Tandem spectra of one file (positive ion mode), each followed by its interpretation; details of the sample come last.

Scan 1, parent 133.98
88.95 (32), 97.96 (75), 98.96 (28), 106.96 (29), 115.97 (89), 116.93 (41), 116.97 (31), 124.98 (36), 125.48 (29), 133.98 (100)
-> Reads as inorganic or metal-containing ion. A better scan would help confirm this. Eluted at 61 s.

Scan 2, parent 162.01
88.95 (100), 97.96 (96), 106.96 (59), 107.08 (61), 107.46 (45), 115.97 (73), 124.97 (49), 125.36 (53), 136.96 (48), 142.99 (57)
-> Reads as inorganic or metal-containing ion. A better scan would help confirm this. Eluted at 61 s.

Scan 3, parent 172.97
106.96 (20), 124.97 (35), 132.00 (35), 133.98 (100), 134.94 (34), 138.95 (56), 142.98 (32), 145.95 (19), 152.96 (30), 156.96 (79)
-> Reads as inorganic or metal-containing ion. A better scan would help confirm this. Eluted at 64 s.

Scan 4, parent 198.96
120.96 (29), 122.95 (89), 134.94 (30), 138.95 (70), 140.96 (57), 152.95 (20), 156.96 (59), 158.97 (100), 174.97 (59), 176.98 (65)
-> Reads as inorganic or metal-containing ion. A better scan would help confirm this. Eluted at 64 s.

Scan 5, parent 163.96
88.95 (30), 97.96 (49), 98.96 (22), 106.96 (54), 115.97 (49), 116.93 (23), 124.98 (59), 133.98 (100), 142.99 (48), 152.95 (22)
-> Reads as inorganic or metal-containing ion. A better scan would help confirm this. Eluted at 64 s.

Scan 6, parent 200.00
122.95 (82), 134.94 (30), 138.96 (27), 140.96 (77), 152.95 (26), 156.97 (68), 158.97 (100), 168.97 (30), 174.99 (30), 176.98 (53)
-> Reads as inorganic or metal-containing ion. A better scan would help confirm this. Eluted at 65 s.

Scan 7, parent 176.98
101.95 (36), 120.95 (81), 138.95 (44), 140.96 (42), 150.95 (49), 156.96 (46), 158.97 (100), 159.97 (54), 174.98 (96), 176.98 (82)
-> Reads as inorganic or metal-containing ion. A better scan would help confirm this. Eluted at 69 s.

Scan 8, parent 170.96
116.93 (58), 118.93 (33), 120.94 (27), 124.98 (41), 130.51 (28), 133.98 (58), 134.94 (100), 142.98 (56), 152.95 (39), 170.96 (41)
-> Reads as inorganic or metal-containing ion. A better scan would help confirm this. Eluted at 72 s.

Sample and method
Organism: Homo sapiens
Mass spectrometer: maXis
Preparation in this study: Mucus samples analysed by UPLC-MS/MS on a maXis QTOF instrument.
Material: sinus mucus
Study: CF sinusitis samples
